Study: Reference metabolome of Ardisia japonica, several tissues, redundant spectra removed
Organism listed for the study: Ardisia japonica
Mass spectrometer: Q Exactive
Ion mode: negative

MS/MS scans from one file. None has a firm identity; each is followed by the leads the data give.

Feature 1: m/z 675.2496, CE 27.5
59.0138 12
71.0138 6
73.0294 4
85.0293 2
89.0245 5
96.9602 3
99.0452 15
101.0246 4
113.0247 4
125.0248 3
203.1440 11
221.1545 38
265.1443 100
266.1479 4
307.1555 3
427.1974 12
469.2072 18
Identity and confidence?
C30H43O17-; most likely C30H44O17 as [M-H]-. No structure assigned. Estimated probability 0.85.

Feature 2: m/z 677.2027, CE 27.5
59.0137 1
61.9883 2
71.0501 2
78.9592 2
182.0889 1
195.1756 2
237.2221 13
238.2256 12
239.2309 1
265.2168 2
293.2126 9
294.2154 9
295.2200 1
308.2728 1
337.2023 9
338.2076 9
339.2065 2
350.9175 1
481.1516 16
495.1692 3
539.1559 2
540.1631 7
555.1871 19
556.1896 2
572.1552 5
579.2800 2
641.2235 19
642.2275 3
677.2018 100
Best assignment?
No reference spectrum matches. No formula scored well. Fragments with one fitting formula: 71.0501 C4H7O-, 59.0137 C2H3O2-.

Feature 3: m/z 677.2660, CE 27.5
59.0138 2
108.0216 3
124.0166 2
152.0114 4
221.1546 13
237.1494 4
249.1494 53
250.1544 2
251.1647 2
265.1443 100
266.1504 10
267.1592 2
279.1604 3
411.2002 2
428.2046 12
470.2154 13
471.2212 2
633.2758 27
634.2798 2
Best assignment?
Best ion formula, uncertain: C30H45O17-. Estimated probability 0.74.

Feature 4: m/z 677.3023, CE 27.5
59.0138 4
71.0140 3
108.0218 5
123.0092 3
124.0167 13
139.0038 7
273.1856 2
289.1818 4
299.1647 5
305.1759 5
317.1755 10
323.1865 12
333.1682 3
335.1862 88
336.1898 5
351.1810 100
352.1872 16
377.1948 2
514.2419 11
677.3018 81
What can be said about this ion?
Best ion formula, uncertain: C31H49O16-. Estimated probability 0.77.

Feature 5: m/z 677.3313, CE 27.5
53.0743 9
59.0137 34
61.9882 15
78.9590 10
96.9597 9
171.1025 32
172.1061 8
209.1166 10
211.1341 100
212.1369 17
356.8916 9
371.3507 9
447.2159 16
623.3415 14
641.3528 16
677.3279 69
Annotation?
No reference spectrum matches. No formula scored well. Fragments with one fitting formula: 171.1025 C9H15O3-, 59.0137 C2H3O2-.

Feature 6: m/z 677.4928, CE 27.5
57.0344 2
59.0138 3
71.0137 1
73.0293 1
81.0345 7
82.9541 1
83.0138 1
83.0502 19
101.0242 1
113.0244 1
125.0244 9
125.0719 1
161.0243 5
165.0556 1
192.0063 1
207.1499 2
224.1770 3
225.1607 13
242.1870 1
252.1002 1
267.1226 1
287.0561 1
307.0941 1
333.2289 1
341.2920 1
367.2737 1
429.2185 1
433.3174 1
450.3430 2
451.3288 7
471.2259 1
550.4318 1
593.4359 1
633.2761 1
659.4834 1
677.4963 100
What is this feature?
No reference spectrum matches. No formula scored well. Fragments with one fitting formula: 125.0244 C6H5O3-, 83.0502 C5H7O-, 81.0345 C5H5O-.

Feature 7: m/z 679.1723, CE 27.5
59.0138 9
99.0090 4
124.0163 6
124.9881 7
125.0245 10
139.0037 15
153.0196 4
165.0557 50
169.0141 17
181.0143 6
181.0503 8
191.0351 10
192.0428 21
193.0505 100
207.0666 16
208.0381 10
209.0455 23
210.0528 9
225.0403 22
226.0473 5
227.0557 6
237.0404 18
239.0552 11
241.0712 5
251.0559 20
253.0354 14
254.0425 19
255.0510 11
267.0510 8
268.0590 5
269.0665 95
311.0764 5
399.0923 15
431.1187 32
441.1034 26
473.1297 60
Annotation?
Best ion formula, uncertain: C27H35O20-. Estimated probability 0.59.

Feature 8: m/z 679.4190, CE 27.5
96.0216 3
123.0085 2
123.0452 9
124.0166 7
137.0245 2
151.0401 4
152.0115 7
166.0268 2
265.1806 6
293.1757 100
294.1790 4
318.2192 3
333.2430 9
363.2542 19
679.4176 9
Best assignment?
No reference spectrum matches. Tentative formulas, best first: C36H59N2O10- (score 0.08, explains 100%). Fragments with one fitting formula: 123.0452 C7H7O2-.

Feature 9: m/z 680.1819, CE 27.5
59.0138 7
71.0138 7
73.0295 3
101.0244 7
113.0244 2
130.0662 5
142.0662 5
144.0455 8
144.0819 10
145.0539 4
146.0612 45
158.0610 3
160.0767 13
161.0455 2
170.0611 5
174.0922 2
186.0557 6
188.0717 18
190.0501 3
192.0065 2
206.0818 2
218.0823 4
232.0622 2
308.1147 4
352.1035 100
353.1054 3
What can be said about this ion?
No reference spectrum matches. Tentative formulas, best first: C23H39NO20P- (score 0.65, explains 97%); C30H34NO17- (score 0.32, explains 97%). Fragments with one fitting formula: 144.0819 C10H10N-, 71.0138 C3H3O2-, 59.0138 C2H3O2-.

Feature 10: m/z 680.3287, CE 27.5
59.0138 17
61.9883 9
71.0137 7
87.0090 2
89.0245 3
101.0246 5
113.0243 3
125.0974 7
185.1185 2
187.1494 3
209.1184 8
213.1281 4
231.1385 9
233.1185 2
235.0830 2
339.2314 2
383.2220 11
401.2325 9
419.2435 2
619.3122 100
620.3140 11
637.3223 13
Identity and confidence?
Best ion formula, uncertain: C34H50NO13-. Estimated probability 0.60.

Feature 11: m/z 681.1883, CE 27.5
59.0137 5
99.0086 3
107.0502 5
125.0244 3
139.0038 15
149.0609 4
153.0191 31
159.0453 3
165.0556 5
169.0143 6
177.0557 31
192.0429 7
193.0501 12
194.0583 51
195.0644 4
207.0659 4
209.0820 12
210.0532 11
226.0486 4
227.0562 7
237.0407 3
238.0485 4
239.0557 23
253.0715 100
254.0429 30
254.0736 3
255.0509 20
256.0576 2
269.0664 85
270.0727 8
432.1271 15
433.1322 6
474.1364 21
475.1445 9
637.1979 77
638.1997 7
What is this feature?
Best ion formula, uncertain: C27H37O20-. Estimated probability 0.58.

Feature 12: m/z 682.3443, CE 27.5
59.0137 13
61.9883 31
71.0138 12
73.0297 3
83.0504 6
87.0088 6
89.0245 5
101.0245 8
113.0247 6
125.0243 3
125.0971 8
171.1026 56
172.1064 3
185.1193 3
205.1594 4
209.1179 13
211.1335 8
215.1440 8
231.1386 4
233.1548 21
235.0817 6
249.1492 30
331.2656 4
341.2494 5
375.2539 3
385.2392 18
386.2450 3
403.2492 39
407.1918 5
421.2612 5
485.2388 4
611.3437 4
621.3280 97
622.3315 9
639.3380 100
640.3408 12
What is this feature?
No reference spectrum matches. Tentative formulas, best first: C34H52NO13- (score 0.81, explains 93%). Losses from the precursor: HNCO to 639.3380. Fragments with one fitting formula: 171.1026 C9H15O3-, 71.0138 C3H3O2-, 59.0137 C2H3O2-.

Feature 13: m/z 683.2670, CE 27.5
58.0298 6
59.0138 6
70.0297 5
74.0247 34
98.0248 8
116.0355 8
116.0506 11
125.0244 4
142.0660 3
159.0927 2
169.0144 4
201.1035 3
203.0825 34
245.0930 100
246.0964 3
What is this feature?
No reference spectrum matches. Tentative formulas, best first: C31H43N2O15- (score 0.68, explains 95%). The first would be C31H44N2O15 as [M-H]-. Fragments with one fitting formula: 116.0506 C8H6N-, 98.0248 C4H4NO2-, 74.0247 C2H4NO2-.

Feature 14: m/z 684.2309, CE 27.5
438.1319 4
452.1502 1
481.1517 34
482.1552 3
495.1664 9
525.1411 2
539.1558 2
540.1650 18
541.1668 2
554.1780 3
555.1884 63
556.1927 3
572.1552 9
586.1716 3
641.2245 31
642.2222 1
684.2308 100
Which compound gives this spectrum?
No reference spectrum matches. No formula scored well. Losses from the precursor: HNCO to 641.2245, C5H7NO3 to 555.1884, C8H13NO5 to 481.1517.

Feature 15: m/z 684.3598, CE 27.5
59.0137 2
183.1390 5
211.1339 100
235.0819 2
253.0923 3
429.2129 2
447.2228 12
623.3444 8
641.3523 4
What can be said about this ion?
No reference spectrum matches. Tentative formulas, best first: C34H54NO13- (score 0.86, explains 90%).

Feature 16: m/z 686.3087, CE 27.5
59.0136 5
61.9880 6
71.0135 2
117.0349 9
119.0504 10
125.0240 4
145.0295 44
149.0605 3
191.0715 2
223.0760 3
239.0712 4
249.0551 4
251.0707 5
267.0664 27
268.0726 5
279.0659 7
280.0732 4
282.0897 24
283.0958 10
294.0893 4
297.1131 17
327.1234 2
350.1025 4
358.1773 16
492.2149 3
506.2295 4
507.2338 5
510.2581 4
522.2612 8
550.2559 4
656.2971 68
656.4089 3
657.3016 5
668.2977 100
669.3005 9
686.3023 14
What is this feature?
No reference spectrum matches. Tentative formulas, best first: C38H44N3O9- (score 0.53, explains 93%). The first would be C38H45N3O9 as [M-H]-. Losses from the precursor: H2O to 668.2977, CH2O to 656.2971. Fragments with one fitting formula: 59.0136 C2H3O2-.
